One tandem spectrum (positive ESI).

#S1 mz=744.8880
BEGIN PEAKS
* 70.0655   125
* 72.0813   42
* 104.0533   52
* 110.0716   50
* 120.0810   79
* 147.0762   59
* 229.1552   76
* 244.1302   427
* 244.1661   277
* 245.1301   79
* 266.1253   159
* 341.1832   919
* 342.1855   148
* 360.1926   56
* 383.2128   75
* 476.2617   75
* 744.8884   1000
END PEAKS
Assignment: Low-mass fragments fit 147.0762 C5H11N2O3+, 120.0810 C8H10N+, 110.0716 C5H8N3+, 70.0655 C4H8N+. Formula: undetermined. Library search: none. RT = 4.9 min

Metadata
Organism or sample type: Burkholderia
Mass spectrometer: impact
Preparation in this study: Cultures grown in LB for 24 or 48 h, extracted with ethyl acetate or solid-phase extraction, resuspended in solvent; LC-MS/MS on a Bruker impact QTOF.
Sample metadata: extract: solid-phase extraction; time: 48 h; medium: LB
Project: Burkholderia trimethoprim LB
Keywords: Burkholderia, Trimethoprim
